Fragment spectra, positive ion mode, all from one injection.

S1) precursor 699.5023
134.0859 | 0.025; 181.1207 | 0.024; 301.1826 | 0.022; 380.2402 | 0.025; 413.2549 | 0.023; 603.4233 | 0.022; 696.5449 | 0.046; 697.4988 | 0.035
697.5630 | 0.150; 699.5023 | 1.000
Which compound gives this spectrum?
Reads as inorganic or metal-containing ion. A better scan would help confirm this. It comes off at 6.3 min.

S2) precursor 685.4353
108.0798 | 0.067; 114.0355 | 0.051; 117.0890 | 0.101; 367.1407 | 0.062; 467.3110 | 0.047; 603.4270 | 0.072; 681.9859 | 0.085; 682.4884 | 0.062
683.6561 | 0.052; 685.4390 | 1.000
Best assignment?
Composition C42H63NaO4P+; not identified further. This ion alone may not settle the call. It comes off at 6.3 min.

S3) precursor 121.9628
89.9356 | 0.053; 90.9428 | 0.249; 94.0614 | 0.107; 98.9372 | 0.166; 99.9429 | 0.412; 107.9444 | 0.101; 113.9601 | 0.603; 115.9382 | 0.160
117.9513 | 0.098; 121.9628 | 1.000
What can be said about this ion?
Reads as inorganic or metal-containing ion. It comes off at 7.5 min.

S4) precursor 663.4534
117.0869 | 0.167; 175.1294 | 0.207; 233.1741 | 0.217; 495.2661 | 0.343 [C30H40O4P+ loss of C12H24]; 496.2730 | 0.107; 551.3304 | 0.358 [C34H48O4P+ loss of C8H16]; 552.3334 | 0.151; 607.3878 | 0.417 [C38H56O4P+ loss of C4H8]
608.3971 | 0.195; 663.4529 | 1.000 [C42H64O4P+ (precursor)]
Identity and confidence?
Tentatively Tris(2,4-di-tert-butylphenyl)phosphate, CC(C)(C)c1ccc(OP(=O)(Oc2ccc(C(C)(C)C)cc2C(C)(C)C)Oc2ccc(C(C)(C)C)cc2C(C)(C)C)c(C(C)(C)C)c1 (C42H63O4P, [M+H]+). Likely class: Organic phosphoric acids and derivatives. It comes off at 6.3 min.
Candidates for C42H63O4P [M+H]+, with the chance of each: Tris(2,4-di-tert-butylphenyl)phosphate, CC(C)(C)c1ccc(OP(=O)(Oc2ccc(C(C)(C)C)cc2C(C)(C)C)Oc2ccc(C(C)(C)C)cc2C(C)(C)C)c(C(C)(C)C)c1 (0.52) | tris(2,6-ditert-butylphenyl) phosphate, CC(C)(C)c1cccc(C(C)(C)C)c1OP(=O)(Oc1c(C(C)(C)C)cccc1C(C)(C)C)Oc1c(C(C)(C)C)cccc1C(C)(C)C (0.05) | not listed (0.43)

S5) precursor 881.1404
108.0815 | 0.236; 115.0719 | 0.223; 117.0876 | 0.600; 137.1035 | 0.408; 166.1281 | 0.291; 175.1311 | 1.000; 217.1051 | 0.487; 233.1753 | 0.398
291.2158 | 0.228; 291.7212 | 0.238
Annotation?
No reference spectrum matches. No confident formula. Low-mass fragments fit 108.0815 C7H10N+. It comes off at 6.9 min.

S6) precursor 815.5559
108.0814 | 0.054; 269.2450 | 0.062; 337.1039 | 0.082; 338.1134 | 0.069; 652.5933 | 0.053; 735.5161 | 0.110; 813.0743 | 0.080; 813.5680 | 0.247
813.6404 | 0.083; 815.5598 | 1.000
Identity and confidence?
Ion formula probably C46H81NaO8P+. This ion alone may not settle the call. It comes off at 6.3 min.

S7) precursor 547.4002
113.1286 | 0.208; 193.0130 | 0.122 [C9H5O5+]; 194.0244 | 0.037; 298.3449 | 0.066; 305.1381 | 1.000 [C17H21O5+]; 306.1425 | 0.184; 307.1496 | 0.035; 323.1527 | 0.256
324.1482 | 0.051; 545.3961 | 0.049
What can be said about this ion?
C33H55O6+; most likely C33H54O6 as [M+H]+. No structure assigned. It comes off at 7.2 min.
Candidates for C33H54O6 [M+H]+, with the chance of each: Tris(2-ethylhexyl)trimellitate, CCCCC(CC)COC(=O)c1ccc(C(=O)OCC(CC)CCCC)c(C(=O)OCC(CC)CCCC)c1 (0.30) | trioctyl benzene-1,2,4-tricarboxylate, CCCCCCCCOC(=O)c1ccc(C(=O)OCCCCCCCC)c(C(=O)OCCCCCCCC)c1 (0.14) | tris(6-methylheptyl) benzene-1,2,4-tricarboxylate, CC(C)CCCCCOC(=O)c1ccc(C(=O)OCCCCCC(C)C)c(C(=O)OCCCCCC(C)C)c1 (0.09) | trioctan-2-yl benzene-1,2,4-tricarboxylate, CCCCCCC(C)OC(=O)c1ccc(C(=O)OC(C)CCCCCC)c(C(=O)OC(C)CCCCCC)c1 (0.04) | not listed (0.43)

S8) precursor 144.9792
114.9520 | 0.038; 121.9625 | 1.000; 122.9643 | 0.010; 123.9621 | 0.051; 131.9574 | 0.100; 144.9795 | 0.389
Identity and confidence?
Reads as inorganic or metal-containing ion. A better scan would help confirm this. It comes off at 7.5 min.

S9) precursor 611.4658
189.1142 | 0.068; 201.1103 | 0.042 [C10H17O4+]; 267.2051 | 0.048; 423.3625 | 1.000 [C30H47O+ loss of C9H16O4]; 424.3673 | 0.513; 425.3737 | 0.078 [C30H49O+ loss of C9H14O4]; 571.4060 | 0.054; 594.5620 | 0.051
609.4575 | 0.064; 609.5161 | 0.048
Best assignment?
C39H63O5+; most likely C39H62O5 as [M+H]+. No structure assigned. Likely class: Prenol lipids. A better scan would help confirm this. It comes off at 6.2 min.

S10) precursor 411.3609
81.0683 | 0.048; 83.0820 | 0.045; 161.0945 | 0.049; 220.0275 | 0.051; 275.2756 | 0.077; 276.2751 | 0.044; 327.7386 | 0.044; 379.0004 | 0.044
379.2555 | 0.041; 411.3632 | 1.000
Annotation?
Ion formula probably C29H47O+. This ion alone may not settle the call. It comes off at 7.0 min.

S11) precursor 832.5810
117.0864 | 0.565; 175.1298 | 0.411; 186.1183 | 0.403; 244.1653 | 0.819; 273.1869 | 1.000; 331.2269 | 0.519 [C21H31O3+]; 505.3323 | 0.443; 563.3737 | 0.446 [C29H56O8P+]
829.5632 | 0.449; 830.0620 | 0.638
What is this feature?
A weak lead: PC 40:7, C48H82NO8P, [M+H]+. A better scan would help confirm this. It comes off at 6.5 min.

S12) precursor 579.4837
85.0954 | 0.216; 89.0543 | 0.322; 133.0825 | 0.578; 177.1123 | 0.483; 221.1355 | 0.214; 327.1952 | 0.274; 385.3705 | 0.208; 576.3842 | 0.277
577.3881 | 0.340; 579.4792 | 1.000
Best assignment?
Ion formula probably C32H67O8+. It comes off at 6.1 min.

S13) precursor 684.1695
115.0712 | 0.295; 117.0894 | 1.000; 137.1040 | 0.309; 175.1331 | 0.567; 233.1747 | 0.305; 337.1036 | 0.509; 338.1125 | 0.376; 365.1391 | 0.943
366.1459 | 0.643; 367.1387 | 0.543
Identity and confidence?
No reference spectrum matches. No confident formula. It comes off at 6.7 min.

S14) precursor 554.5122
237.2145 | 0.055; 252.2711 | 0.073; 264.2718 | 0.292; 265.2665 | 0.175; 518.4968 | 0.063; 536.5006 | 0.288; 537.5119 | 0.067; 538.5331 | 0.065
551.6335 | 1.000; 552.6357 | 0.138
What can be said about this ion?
Composition C34H68NO4+; not identified further. Some main peaks are unassigned, so the spectrum may be mixed. It comes off at 6.9 min.

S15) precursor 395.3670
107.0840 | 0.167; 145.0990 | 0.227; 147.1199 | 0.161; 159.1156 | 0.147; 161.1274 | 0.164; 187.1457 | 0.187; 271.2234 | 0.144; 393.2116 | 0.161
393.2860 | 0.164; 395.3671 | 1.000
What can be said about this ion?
Ion formula probably C29H47+. A better scan would help confirm this. It comes off at 6.7 min.

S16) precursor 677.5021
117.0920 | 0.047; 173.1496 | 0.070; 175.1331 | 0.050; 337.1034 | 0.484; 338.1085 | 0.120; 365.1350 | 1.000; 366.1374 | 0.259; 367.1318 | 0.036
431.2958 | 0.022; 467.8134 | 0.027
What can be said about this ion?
Ion formula probably C37H70N2NaO7+. A better scan would help confirm this. It comes off at 6.6 min.

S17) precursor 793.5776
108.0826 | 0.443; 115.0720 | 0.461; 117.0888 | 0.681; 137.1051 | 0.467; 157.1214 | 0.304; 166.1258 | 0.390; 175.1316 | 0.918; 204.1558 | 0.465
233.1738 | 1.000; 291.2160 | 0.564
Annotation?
Ion formula probably C46H82O8P+. This ion alone may not settle the call. It comes off at 6.4 min.

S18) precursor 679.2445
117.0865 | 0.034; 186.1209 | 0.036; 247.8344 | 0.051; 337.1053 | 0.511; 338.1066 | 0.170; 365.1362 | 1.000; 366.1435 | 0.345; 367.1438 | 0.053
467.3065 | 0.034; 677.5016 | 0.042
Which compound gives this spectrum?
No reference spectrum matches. No confident formula. It comes off at 6.5 min.

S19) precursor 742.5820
262.2522 | 1.000 [C18H32N+]; 263.2530 | 0.306; 532.5068 | 0.306 [C35H66NO2+]; 544.5111 | 0.561 [C36H66NO2+ loss of C6H14O7]; 562.5182 | 0.980 [C36H68NO3+ loss of C6H12O6]; 563.5186 | 0.500 [C40H67O+ loss of C2H13NO8]; 724.5732 | 0.864 [C42H78NO8+ loss of H2O]; 725.5782 | 0.464
739.0216 | 0.333; 739.5137 | 0.289
What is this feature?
C42H80NO9+; most likely C42H79NO9 as [M+H]+. No structure assigned. Likely class: Sphingolipids. It comes off at 6.5 min.

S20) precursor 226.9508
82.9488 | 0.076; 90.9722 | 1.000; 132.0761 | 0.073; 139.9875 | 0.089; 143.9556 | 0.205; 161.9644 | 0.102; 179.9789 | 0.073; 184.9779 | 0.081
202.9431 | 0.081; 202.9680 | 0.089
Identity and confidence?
Likely salt cluster ion: C3H3O6Na4+. A better scan would help confirm this. It comes off at 7.5 min.

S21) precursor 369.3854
165.9892 | 0.047; 211.0791 | 0.045; 226.9513 | 0.047; 321.3267 | 0.045 [C21H41N2+ loss of C2H8O]; 322.3085 | 0.121; 324.3247 | 0.998 [C21H42NO+ loss of C2H7N]; 325.3331 | 0.130; 326.3384 | 0.083 [C21H44NO+ loss of C2H5N]
367.3690 | 0.059; 369.3841 | 1.000 [C23H49N2O+ (precursor)]
What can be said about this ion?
Tentatively Stearamidopropyl dimethylamine, CCCCCCCCCCCCCCCCCC(=O)NCCCN(C)C or a related isomer (C23H48N2O, [M+H]+). A better scan would help confirm this. It comes off at 7.5 min.
Candidates for C23H48N2O [M+H]+, with the chance of each: Stearamidopropyl dimethylamine, CCCCCCCCCCCCCCCCCC(=O)NCCCN(C)C (0.63) | N-[3-(dimethylamino)propyl]-16-methylheptadecanamide, CC(C)CCCCCCCCCCCCCCC(=O)NCCCN(C)C (0.05) | not listed (0.32)

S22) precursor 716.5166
81.0258 | 0.398; 99.0769 | 0.236; 115.1070 | 0.423; 117.0865 | 0.219; 173.1515 | 1.000 [C10H21O2+]; 185.1356 | 0.588; 214.1550 | 0.711; 231.1943 | 0.352 [C13H27O3+]
243.1746 | 0.659 [C17H23O+]; 272.1972 | 0.457
Identity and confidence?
Ion formula probably C35H74NO13+. This spectrum alone may not be enough to confirm it. It comes off at 7.0 min.
Candidates for C35H70O13 [M+NH4]+, with the chance of each: CCCCCCCCCCCCCOCCOCCOCCOCCOCCOCCOCCOCCOCCOCCOCC(=O)O (0.26) | not listed (0.74)

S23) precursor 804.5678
99.0771 | 0.485; 117.0874 | 0.767; 175.1306 | 0.963; 186.1244 | 0.797; 233.1728 | 0.629 [C12H25O4+]; 244.1629 | 1.000 [C11H22N3O3+]; 273.1880 | 0.656; 505.3400 | 0.502
563.3748 | 0.658 [C28H56N2O7P+]; 801.5667 | 0.653
Which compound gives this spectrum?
Ion formula probably C45H79N3O7P+. This ion alone may not settle the call. It comes off at 6.4 min.

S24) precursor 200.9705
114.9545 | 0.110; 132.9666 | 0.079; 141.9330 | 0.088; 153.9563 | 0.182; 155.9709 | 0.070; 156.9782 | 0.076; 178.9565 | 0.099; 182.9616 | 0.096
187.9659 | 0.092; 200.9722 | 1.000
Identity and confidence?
Reads as inorganic or metal-containing ion. A better scan would help confirm this. It comes off at 7.4 min.

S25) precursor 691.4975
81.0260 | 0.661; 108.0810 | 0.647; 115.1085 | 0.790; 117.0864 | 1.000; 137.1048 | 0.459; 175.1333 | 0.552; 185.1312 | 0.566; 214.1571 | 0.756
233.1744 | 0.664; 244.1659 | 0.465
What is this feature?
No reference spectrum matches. No confident formula. Low-mass fragments fit 108.0810 C7H10N+. It comes off at 6.8 min.

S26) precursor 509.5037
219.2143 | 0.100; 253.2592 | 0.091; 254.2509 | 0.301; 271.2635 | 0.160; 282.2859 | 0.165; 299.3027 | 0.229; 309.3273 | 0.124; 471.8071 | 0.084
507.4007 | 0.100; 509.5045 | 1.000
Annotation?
Composition C32H65N2O2+; not identified further. A better scan would help confirm this. It comes off at 7.0 min.

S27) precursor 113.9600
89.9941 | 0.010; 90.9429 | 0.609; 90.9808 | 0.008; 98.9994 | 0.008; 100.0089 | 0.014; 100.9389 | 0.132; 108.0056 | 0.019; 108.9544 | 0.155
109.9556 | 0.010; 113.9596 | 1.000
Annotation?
Reads as inorganic or metal-containing ion. A better scan would help confirm this. It comes off at 7.5 min.

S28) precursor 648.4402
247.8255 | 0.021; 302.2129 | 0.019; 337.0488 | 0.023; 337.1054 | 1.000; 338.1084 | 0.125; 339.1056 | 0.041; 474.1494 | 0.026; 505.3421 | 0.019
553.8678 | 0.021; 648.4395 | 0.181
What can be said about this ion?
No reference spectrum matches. Candidate ion formulas, none certain: C37H63NO6P+, score 0.08. It comes off at 7.4 min.

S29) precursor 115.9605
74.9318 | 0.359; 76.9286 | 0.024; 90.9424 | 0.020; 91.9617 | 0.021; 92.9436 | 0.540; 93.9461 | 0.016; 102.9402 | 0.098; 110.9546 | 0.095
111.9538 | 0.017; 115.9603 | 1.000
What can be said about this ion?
Reads as inorganic or metal-containing ion. It comes off at 7.5 min.

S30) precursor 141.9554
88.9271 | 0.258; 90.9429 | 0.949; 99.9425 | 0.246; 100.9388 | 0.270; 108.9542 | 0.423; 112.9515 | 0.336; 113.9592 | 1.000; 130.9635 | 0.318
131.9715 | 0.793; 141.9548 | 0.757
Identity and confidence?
Reads as inorganic or metal-containing ion. It comes off at 7.6 min.

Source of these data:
Organism: Homo sapiens
Mass spectrometer: maXis
Clinical group: healthy
Material: skin
Project: DrugMetabolism
